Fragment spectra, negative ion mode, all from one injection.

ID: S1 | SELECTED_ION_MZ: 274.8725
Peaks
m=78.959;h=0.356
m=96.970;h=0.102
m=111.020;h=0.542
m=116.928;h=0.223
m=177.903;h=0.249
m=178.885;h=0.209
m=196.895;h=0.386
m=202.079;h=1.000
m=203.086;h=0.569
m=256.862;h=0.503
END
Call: Likely inorganic or metal-containing ion. Confidence 0.80. The spectrum may be mixed. Elutes at 6.2 min. CE 30.

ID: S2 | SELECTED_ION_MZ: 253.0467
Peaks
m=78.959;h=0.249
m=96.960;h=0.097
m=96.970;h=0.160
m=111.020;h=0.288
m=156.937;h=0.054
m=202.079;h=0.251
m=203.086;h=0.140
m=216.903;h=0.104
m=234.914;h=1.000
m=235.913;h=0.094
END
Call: Likely inorganic or metal-containing ion. Confidence 0.80. The spectrum may be mixed. Elutes at 6.3 min. CE 30.

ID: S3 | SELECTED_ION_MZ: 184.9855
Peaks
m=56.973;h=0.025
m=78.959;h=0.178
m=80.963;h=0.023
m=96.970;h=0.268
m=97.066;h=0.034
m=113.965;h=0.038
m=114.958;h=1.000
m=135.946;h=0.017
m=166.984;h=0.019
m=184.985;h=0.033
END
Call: Ion formula C3H6O7P-; adduct and structure open. This ion alone may not settle the call. The spectrum may be mixed. Elutes at 6.3 min. CE 30.

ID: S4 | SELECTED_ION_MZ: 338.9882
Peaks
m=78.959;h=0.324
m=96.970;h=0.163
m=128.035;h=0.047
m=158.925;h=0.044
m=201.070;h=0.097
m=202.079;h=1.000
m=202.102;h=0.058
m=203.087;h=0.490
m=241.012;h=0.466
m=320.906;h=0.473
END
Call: Mass differences fit H3PO4 to 241.012. Ion formula C6H13O12P2-; adduct and structure open. This scan alone may not settle the call. The spectrum may be mixed. Elutes at 6.3 min. CE 30.

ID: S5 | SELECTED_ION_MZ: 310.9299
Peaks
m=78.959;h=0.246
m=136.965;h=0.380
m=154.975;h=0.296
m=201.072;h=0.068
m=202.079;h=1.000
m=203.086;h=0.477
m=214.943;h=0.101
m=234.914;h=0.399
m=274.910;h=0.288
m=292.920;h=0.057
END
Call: Likely inorganic or metal-containing ion. Confidence 0.80. Elutes at 6.3 min. CE 30.

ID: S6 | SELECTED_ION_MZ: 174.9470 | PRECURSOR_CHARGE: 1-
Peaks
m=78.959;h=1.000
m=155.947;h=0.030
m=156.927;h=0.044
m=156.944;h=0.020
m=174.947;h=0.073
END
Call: Likely inorganic or metal-containing ion. Confidence 0.80. Elutes at 6.2 min. CE 30.

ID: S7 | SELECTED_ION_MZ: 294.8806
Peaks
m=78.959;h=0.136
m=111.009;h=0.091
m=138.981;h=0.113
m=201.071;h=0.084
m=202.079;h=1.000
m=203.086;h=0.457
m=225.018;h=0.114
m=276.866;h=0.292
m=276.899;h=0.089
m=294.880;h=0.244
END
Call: Formula: undetermined. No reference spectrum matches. Elutes at 6.2 min. CE 30.

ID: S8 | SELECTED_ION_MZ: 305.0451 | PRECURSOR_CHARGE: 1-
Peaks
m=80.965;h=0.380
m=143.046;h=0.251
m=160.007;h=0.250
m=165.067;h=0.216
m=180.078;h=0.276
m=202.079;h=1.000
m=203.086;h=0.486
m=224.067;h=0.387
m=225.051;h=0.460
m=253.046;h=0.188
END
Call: Fragments with one fitting formula: 165.067 C8H9N2O2-, 143.046 C5H7N2O3-. Formula: undetermined. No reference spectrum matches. Elutes at 6.2 min. CE 30.

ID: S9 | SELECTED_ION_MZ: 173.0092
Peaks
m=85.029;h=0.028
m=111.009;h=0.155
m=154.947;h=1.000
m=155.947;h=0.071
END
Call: Ion formula C6H5O6-; adduct and structure open. This scan alone may not settle the call. Much of the strong signal is not assigned to this ion. The spectrum may be mixed. Elutes at 6.3 min. CE 30.

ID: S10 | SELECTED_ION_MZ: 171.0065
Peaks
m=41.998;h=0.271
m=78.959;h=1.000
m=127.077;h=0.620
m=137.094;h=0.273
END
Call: Ion C3H8O6P-, likely [M-H]- of C3H9O6P; structure open. The spectrum may be mixed. Elutes at 6.3 min. CE 30.

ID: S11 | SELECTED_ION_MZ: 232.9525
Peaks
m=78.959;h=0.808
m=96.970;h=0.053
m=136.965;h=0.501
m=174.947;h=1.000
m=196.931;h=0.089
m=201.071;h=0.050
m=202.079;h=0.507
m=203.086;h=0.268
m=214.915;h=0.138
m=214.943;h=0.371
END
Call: Likely inorganic or metal-containing ion. Confidence 0.80. Elutes at 6.3 min. CE 30.

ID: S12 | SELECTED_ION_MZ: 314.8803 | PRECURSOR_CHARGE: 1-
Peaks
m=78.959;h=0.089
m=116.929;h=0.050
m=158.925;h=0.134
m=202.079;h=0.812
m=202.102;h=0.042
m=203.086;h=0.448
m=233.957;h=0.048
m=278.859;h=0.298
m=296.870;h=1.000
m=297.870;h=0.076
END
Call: Mass differences fit H2O to 296.870, 2 H2O to 278.859. Formula: undetermined. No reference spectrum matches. Elutes at 6.2 min. CE 30.

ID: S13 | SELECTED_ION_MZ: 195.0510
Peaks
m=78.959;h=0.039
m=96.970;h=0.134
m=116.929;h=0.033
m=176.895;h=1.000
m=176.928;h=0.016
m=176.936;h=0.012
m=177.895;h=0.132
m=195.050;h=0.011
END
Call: Ion formula C6H11O7-; adduct and structure open. This scan alone may not settle the call. The spectrum may be mixed. Elutes at 6.3 min. CE 30.

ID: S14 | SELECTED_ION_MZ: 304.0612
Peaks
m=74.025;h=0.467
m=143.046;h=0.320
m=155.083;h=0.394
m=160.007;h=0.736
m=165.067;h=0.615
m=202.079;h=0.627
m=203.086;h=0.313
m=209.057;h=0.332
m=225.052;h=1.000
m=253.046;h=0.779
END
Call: Fragments with one fitting formula: 155.083 C7H11N2O2-, 143.046 C5H7N2O3-, 74.025 C2H4NO2-. Commonly read as 74.025 (glycinate), though other structures fit. Candidate ion formulas, none certain: C10H14N3O6S-, score 0.76. Top candidate: [M-H]- of C10H15N3O6S. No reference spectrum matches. Elutes at 6.2 min. CE 30.

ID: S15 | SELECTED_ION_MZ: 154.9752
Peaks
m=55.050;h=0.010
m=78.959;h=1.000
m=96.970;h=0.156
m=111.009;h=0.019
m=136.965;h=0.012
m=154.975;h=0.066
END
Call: Likely 2-Phosphoglycolic Acid, O=C(O)COP(=O)(O)O (C2H5O6P, [M-H]-). Class: Organic phosphoric acids and derivatives. Confidence 0.82. The spectrum may be mixed. Elutes at 6.2 min. CE 30.
Candidates for C2H5O6P [M-H]-, with the chance of each: 2-Phosphoglycolic Acid, O=C(O)COP(=O)(O)O 0.82 | something else 0.18

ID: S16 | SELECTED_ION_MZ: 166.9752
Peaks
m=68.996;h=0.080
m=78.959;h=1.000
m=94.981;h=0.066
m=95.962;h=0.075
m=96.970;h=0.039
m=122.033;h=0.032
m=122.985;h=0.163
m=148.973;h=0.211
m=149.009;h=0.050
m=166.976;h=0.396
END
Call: Mass differences fit CO2 to 122.985. Ion C3H4O6P-, likely [M-H]- of C3H5O6P; structure open. Class: Organic phosphoric acids and derivatives. Confidence 0.86. Elutes at 6.3 min. CE 30.
Candidates for C3H5O6P [M-H]-, with the chance of each: Phosphoenolpyruvate, C=C(OP(=O)(O)O)C(=O)O 0.10 | O=C1OP(=O)(O)OCC1O (in silico) 0.05 | O=P12OC(CO)C(O)(O1)O2 0.04 | something else 0.81

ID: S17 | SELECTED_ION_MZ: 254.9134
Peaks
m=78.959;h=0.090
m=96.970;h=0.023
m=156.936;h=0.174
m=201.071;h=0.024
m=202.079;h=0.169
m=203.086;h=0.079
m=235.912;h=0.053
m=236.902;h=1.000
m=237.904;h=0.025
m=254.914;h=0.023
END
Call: Likely inorganic or metal-containing ion. Confidence 0.80. Elutes at 6.3 min. CE 30.

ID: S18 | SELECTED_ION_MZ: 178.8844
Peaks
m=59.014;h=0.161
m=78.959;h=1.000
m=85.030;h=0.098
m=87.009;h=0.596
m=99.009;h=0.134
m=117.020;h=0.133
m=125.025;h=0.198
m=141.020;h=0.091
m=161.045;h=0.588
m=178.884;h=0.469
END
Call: Formula: undetermined. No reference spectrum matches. The spectrum may be mixed. Elutes at 6.3 min. CE 30.

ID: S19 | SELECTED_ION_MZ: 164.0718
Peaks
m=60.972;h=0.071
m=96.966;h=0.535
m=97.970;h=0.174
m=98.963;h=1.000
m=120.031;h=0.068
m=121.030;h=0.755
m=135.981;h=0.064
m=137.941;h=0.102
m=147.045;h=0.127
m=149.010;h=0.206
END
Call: Ion formula C9H10NO2-; adduct and structure open. The spectrum may be mixed. Elutes at 6.3 min. CE 30.

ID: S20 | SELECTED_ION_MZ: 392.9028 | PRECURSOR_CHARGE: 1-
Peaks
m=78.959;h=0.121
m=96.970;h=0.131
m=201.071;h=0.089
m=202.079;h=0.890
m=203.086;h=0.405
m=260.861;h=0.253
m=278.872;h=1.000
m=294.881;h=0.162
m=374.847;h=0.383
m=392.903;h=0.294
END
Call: Likely inorganic or metal-containing ion. Confidence 0.80. Elutes at 6.3 min. CE 30.

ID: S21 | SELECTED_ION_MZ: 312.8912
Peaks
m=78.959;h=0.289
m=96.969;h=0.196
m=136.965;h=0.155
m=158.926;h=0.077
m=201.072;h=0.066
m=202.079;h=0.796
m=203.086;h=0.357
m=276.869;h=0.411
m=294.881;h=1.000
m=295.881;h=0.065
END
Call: Likely inorganic or metal-containing ion. Confidence 0.80. Elutes at 6.2 min. CE 30.

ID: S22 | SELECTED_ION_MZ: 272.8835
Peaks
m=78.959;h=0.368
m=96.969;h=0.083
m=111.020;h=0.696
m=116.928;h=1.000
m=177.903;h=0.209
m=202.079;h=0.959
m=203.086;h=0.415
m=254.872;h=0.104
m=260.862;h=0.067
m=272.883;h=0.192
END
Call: Mass differences fit H2O to 254.872. Formula: undetermined. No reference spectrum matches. Elutes at 6.3 min. CE 30.

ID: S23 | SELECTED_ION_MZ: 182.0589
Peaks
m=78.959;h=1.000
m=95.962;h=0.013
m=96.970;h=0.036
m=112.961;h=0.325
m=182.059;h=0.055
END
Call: Likely inorganic or metal-containing ion. Confidence 0.80. Elutes at 6.2 min. CE 30.

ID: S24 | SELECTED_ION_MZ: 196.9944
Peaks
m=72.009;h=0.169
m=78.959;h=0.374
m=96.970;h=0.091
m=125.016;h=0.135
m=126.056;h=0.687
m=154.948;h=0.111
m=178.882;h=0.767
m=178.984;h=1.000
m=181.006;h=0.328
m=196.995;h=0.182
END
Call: Mass differences fit H2O to 178.984. Formula: undetermined. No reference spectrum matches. The spectrum may be mixed. Elutes at 6.3 min. CE 30.

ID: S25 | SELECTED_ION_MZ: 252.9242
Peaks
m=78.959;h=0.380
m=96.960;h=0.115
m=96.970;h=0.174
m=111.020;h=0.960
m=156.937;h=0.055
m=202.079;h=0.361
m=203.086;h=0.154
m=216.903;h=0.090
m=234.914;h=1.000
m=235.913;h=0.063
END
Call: Mass differences fit H2O to 234.914. Formula: undetermined. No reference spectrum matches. The spectrum may be mixed. Elutes at 6.3 min. CE 30.

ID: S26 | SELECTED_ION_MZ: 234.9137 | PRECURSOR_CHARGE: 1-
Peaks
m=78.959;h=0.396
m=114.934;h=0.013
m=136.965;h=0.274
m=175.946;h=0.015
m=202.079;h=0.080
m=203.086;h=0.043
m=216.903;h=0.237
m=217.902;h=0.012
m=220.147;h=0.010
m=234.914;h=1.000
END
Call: Likely inorganic or metal-containing ion. Confidence 0.80. Elutes at 6.2 min. CE 30.

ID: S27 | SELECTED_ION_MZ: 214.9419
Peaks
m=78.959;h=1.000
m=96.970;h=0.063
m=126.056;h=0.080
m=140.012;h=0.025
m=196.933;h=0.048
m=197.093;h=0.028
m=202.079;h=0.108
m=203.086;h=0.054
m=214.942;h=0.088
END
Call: Candidate ion formulas, none certain: C3H4O7PS-, score 0.11. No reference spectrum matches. Elutes at 6.3 min. CE 30.

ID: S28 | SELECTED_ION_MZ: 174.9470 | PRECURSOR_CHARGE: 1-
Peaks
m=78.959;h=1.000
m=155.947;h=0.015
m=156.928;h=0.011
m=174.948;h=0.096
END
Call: Tentative composition C3HN2O3P2-. Possibly formed in the source. Elutes at 6.3 min. CE 30.

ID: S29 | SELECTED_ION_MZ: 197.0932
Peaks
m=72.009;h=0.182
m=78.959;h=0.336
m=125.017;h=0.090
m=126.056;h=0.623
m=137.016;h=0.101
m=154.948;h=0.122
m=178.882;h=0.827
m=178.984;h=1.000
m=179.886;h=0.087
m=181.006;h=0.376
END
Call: Fragments with one fitting formula: 126.056 C6H8NO2-, 72.009 C2H2NO2-. Formula: undetermined. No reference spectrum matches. The spectrum may be mixed. Elutes at 6.3 min. CE 30.

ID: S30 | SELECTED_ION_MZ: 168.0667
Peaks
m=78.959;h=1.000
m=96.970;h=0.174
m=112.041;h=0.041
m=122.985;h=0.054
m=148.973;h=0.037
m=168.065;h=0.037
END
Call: Likely inorganic or metal-containing ion. Confidence 0.80. The spectrum may be mixed. Elutes at 6.3 min. CE 30.

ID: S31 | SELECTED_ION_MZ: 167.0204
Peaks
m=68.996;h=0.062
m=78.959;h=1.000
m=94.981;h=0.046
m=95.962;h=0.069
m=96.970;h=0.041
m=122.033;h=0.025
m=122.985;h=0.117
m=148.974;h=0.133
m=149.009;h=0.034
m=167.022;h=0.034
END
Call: Likely inorganic or metal-containing ion. Confidence 0.80. The spectrum may be mixed. Elutes at 6.3 min. CE 30.

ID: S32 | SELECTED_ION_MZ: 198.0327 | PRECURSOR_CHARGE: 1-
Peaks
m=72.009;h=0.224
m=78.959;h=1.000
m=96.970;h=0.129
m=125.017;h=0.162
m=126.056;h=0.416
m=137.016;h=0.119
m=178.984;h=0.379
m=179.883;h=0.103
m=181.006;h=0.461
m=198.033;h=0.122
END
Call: Mass differences fit NH3 to 181.006. Tentatively 2-Chloro-phenylalanine, NC(Cc1ccccc1Cl)C(=O)O (C9H10ClNO2, [M-H]-). Class: Carboxylic acids and derivatives. Confidence 0.67. Elutes at 6.3 min. CE 30.
Candidates for C9H10ClNO2 [M-H]-, with the chance of each: 2-Chloro-phenylalanine, NC(Cc1ccccc1Cl)C(=O)O 0.67 | 3-chloro-phenylalanine, NC(Cc1cccc(Cl)c1)C(=O)O 0.04 | Fenclonine, NC(Cc1ccc(Cl)cc1)C(=O)O 0.04 | something else 0.25

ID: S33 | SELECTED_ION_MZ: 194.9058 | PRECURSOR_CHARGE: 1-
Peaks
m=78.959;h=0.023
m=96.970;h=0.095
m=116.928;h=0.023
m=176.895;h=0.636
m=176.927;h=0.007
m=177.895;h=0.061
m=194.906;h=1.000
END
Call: Likely inorganic or metal-containing ion. Confidence 0.80. Elutes at 6.3 min. CE 30.

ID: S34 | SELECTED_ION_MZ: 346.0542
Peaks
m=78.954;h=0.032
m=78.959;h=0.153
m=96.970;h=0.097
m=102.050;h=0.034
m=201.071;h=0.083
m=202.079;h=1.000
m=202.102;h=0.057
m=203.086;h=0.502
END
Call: Candidate ion formulas, none certain: C20H12NO3S-, score 0.32. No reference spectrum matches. Elutes at 6.3 min. CE 30.

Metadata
Instrument: Thermo Orbitrap Exploris 120
Preparation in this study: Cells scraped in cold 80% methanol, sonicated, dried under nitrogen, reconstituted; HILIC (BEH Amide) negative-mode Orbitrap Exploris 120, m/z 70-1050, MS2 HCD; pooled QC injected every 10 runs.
Sample metadata: run type: pooled QC; chromatography: HILIC; ACQUITY UPLC BEH Amide (150 x 2.1 mm, 1.7 μm); material: Tumor cells
Data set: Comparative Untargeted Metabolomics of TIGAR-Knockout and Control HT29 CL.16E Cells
